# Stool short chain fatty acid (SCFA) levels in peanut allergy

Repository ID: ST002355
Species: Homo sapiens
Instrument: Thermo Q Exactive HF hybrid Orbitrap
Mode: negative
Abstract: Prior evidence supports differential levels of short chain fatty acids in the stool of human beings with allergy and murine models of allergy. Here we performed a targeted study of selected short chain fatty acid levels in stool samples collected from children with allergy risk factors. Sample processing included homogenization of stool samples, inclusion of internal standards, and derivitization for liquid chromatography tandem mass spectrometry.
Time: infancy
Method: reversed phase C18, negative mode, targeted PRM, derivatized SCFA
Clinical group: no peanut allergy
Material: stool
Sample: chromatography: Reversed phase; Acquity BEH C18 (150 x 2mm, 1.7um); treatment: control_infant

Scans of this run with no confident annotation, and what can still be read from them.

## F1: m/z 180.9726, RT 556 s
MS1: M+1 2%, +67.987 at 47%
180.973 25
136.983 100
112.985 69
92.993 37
Likely inorganic or metal-containing ion. Estimated probability 0.80.

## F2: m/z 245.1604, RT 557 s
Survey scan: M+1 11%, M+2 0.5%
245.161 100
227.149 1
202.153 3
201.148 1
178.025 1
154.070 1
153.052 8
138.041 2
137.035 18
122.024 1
Precursor loses HNCO to 202.153.

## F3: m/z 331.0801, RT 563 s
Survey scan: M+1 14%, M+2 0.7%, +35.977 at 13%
331.079 13 C13H11N6O5- precursor
194.044 11 C7H6N4O3-•
178.026 11 C7H4N3O3-
151.038 11
137.035 100 C6H5N2O2-
122.024 41 C6H4NO2-
107.037 6 C4H3N4-
92.025 9 C4H2N3-
Likely 1,3-bis(4-nitroanilino)urea, O=C(NNc1ccc([N+](=O)[O-])cc1)NNc1ccc([N+](=O)[O-])cc1 (C13H12N6O5, [M-H]-). Estimated probability 0.72.
Candidates for C13H12N6O5 [M-H]-, with the chance of each: 1,3-bis(4-nitroanilino)urea, O=C(NNc1ccc([N+](=O)[O-])cc1)NNc1ccc([N+](=O)[O-])cc1 (0.72) | other (0.28)

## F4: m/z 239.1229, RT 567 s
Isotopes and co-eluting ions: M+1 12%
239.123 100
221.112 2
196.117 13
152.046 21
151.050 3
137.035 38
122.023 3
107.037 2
Precursor loses HNCO to 196.117.

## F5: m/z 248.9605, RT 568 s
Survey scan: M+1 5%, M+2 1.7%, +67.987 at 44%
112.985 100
Likely inorganic or metal-containing ion. This scan alone may not settle the call. Estimated probability 0.78.

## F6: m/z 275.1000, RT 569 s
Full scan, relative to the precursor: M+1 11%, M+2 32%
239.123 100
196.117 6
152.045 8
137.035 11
Precursor loses HCl to 239.123. Formula candidates: C17H17ClF- 0.08.

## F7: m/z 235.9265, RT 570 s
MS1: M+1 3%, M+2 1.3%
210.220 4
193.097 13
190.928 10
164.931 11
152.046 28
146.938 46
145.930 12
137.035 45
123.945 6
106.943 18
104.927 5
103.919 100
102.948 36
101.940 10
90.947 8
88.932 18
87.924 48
Likely inorganic or metal-containing ion. Estimated probability 0.80.

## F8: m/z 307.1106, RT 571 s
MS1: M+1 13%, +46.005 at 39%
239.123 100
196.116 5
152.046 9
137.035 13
Unknown.

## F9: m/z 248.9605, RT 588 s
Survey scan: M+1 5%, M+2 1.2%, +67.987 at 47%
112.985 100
Likely inorganic or metal-containing ion. Estimated probability 0.65.

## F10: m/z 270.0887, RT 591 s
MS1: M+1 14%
270.089 100 C14H12N3O3- precursor
227.082 18 C13H11N2O2- (loss of HNCO)
178.025 33 C7H4N3O3- (loss of C7H8)
166.013 3
152.046 31 C6H6N3O2-
150.019 22 C7H4NO3-
137.035 28 C6H5N2O2-
133.052 2
132.044 9 C8H6NO-
122.024 35 C6H4NO2-
117.034 4 C8H5O-
108.021 2 C4H2N3O-
106.029 1 C6H4NO-
92.026 5 C4H2N3-
Likely N'-(4-nitrophenyl)-2-phenylacetohydrazide, O=C(Cc1ccccc1)NNc1ccc([N+](=O)[O-])cc1 (C14H13N3O3, [M-H]-). Estimated probability 0.74.
Candidates for C14H13N3O3 [M-H]-, with the chance of each: N'-(4-nitrophenyl)-2-phenylacetohydrazide, O=C(Cc1ccccc1)NNc1ccc([N+](=O)[O-])cc1 (0.74) | other (0.26)

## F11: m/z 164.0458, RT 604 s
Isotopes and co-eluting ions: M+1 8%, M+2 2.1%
164.046 35 C7H6N3O2- precursor
146.035 100 C7H4N3O- (loss of H2O)
137.035 32 C6H5N2O2- (loss of HCN)
136.027 7
133.040 10
132.032 5
122.024 11 C6H4NO2- (loss of CH2N2)
119.024 9
116.037 23
92.037 4
Tentative composition C7H6N3O2-. Likely class: Benzene and substituted derivatives. Estimated probability 0.83.

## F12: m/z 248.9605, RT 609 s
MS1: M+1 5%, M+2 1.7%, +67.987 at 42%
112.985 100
Likely inorganic or metal-containing ion. This scan alone may not settle the call. Estimated probability 0.78.

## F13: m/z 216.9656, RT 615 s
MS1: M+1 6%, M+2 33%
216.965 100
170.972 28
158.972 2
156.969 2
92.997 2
C6H2ClN2O5-; most likely C6H3ClN2O5 as [M-H]-. No structure assigned.

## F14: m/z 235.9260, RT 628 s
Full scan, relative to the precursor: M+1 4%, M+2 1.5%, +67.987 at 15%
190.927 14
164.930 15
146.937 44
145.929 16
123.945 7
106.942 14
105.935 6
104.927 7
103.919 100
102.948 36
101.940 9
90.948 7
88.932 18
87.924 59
Likely inorganic or metal-containing ion. Estimated probability 0.80.

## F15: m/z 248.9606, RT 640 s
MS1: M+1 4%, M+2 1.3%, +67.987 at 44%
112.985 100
Reads as salt cluster ion (C4H4O8Na3-). This scan alone may not settle the call. Estimated probability 0.95.

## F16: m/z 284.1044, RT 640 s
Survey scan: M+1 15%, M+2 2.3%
284.104 100 C15H14N3O3- precursor
275.961 2
266.092 2 C15H12N3O2- (loss of H2O)
241.098 8
152.046 23 C6H6N3O2-
150.042 9 C7H6N2O2-•
137.035 30 C6H5N2O2-
122.023 2 C6H4NO2-
115.916 2
100.850 2
Likely N'-(4-nitrophenyl)-3-phenylpropanehydrazide, O=C(CCc1ccccc1)NNc1ccc([N+](=O)[O-])cc1 (C15H15N3O3, [M-H]-). Likely class: Benzene and substituted derivatives. Estimated probability 0.78.
Candidates for C15H15N3O3 [M-H]-, with the chance of each: N'-(4-nitrophenyl)-3-phenylpropanehydrazide, O=C(CCc1ccccc1)NNc1ccc([N+](=O)[O-])cc1 (0.78) | other (0.22)

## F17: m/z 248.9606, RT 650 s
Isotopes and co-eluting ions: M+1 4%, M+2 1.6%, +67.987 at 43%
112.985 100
Reads as salt cluster ion (C4H4O8Na3-). This scan alone may not settle the call. Estimated probability 0.95.

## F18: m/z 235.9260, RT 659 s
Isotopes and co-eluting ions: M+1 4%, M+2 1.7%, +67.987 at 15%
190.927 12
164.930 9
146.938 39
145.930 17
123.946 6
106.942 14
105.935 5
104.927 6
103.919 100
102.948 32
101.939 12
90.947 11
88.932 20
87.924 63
Likely inorganic or metal-containing ion. Estimated probability 0.80.

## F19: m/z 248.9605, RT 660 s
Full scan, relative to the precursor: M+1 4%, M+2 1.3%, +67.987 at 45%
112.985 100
Likely inorganic or metal-containing ion. This scan alone may not settle the call. Estimated probability 0.78.
